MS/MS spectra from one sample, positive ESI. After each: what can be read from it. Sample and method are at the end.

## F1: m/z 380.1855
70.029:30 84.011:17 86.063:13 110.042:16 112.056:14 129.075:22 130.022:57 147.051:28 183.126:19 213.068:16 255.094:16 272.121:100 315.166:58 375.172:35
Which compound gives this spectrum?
By mass alone: 70.029 C3H4NO+. RT = 2.4 min

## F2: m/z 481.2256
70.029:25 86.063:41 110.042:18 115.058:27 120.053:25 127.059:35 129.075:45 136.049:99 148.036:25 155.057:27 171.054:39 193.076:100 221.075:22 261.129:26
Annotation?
By mass alone: 70.029 C3H4NO+. RT = 2.5 min

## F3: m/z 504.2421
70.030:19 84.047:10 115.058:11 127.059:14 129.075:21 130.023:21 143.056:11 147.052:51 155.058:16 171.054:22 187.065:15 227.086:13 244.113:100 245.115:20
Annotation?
Unknown. RT = 2.5 min

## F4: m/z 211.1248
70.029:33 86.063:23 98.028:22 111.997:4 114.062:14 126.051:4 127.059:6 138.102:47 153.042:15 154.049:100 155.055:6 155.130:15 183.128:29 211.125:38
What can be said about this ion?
No confident match or formula. RT = 2.6 min

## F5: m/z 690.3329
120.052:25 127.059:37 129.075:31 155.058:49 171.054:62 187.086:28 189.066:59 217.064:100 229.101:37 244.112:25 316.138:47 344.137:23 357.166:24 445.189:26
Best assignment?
Not annotated. RT = 2.6 min

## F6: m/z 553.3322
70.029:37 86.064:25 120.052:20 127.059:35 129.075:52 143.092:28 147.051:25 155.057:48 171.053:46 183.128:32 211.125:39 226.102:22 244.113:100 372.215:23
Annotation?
By mass alone: 143.092 C5H11N4O+. RT = 2.7 min

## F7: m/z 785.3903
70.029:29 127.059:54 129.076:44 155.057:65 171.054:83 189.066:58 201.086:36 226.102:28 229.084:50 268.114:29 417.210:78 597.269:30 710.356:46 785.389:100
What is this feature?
Losses from the precursor: C2H5NO2 to 710.356. By mass alone: 70.029 C3H4NO+. RT = 2.7 min

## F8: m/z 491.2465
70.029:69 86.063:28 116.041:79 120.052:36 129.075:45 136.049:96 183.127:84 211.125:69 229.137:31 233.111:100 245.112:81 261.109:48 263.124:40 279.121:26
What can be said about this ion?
By mass alone: 70.029 C3H4NO+. RT = 2.8 min

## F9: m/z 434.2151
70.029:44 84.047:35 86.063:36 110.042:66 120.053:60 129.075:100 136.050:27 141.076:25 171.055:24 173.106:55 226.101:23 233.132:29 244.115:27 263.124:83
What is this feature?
Unknown. RT = 2.8 min

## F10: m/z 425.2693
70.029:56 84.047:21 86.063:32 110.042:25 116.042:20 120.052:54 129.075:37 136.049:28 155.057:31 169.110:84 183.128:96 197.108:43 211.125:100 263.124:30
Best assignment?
By mass alone: 70.029 C3H4NO+. RT = 2.9 min

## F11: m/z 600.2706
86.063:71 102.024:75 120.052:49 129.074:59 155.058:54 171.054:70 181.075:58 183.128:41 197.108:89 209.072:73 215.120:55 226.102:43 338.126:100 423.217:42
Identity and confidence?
Not annotated. RT = 3.0 min

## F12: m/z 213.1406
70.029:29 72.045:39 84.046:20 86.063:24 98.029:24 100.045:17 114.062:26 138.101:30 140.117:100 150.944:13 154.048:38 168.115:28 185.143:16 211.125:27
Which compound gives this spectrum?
No confident match or formula. RT = 3.0 min

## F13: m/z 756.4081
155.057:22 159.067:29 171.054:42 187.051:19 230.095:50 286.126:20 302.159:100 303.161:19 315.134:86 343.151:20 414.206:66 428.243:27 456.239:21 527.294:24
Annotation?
By mass alone: 159.067 C8H7N4+. RT = 3.1 min

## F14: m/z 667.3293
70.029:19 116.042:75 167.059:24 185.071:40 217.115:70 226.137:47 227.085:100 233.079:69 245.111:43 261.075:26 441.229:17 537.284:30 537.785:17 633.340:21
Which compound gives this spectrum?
Losses from the precursor: H2S to 633.340. By mass alone: 70.029 C3H4NO+. RT = 3.1 min

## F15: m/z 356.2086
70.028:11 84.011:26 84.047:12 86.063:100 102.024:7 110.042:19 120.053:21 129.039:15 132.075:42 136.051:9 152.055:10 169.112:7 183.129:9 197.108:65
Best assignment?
By mass alone: 70.028 C3H4NO+. RT = 3.1 min

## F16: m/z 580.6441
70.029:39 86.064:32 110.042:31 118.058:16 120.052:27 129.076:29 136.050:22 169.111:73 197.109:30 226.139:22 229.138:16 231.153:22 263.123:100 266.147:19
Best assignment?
By mass alone: 70.029 C3H4NO+. RT = 3.8 min

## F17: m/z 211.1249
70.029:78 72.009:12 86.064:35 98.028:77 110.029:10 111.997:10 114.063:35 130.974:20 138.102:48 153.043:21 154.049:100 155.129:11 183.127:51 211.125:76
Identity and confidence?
No annotation. RT = 3.9 min

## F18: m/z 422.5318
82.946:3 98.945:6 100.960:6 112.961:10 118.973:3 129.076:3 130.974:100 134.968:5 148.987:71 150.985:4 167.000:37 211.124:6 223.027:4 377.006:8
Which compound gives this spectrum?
Reads as inorganic or metal-containing ion. (p = 0.80). RT = 3.9 min

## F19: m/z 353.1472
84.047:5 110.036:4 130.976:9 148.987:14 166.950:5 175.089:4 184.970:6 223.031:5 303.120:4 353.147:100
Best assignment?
Best ion formula, uncertain: C18H22N2NaO4+. This scan alone may not settle the call. RT = 4.2 min

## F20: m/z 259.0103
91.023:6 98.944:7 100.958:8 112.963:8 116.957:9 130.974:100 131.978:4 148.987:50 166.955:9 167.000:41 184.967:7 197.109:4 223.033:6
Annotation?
Reads as inorganic or metal-containing ion. This scan alone may not settle the call. (p = 0.71). RT = 4.4 min

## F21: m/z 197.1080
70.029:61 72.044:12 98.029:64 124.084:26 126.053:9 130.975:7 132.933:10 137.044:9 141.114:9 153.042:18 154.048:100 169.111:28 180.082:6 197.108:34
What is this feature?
No annotation. RT = 4.4 min

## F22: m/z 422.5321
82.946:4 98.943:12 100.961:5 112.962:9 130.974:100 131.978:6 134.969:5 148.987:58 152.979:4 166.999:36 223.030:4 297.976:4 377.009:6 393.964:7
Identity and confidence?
Reads as inorganic or metal-containing ion. (p = 0.80). RT = 4.5 min

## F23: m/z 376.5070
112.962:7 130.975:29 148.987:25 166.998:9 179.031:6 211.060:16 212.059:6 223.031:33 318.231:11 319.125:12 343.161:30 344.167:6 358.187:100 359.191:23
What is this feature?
Reads as inorganic or metal-containing ion. This scan alone may not settle the call. (p = 0.78). RT = 4.6 min

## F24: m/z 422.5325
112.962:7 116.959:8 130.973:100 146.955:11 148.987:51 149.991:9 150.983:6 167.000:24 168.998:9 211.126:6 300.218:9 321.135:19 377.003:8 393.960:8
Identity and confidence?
Reads as inorganic or metal-containing ion. This scan alone may not settle the call. (p = 0.78). RT = 5.2 min

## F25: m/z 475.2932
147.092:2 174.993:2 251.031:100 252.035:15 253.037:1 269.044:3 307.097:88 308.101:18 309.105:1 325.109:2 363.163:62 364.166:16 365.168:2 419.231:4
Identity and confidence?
Best ion formula, uncertain: C26H35N8O+. This ion alone may not settle the call. Much of the strong signal is not assigned to this ion. RT = 5.7 min

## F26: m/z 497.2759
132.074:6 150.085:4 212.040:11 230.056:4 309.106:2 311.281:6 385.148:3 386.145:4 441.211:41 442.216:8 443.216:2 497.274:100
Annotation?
Best ion formula, uncertain: C26H34N8NaO+. This scan alone may not settle the call. (p = 0.78). RT = 5.7 min

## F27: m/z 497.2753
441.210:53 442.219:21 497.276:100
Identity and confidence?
Best ion formula, uncertain: C27H37N4O5+. This scan alone may not settle the call. RT = 5.9 min

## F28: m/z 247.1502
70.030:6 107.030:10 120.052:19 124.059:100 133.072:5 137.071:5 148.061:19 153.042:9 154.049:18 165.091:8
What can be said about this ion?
Not annotated. RT = 5.9 min

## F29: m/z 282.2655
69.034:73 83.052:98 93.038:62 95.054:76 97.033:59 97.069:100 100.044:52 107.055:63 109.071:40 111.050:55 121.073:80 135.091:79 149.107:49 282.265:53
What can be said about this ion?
By mass alone: 69.034 C4H5O+. RT = 6.0 min

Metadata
Organism or sample type: Staphylococcus sp.
Instrument: impact HD
Preparation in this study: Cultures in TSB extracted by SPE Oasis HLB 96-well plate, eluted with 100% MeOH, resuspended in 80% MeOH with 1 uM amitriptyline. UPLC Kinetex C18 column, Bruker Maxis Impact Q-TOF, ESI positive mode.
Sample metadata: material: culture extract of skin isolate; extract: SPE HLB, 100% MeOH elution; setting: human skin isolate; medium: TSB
Data set: Human Skin Microbiome Isolates
Tags: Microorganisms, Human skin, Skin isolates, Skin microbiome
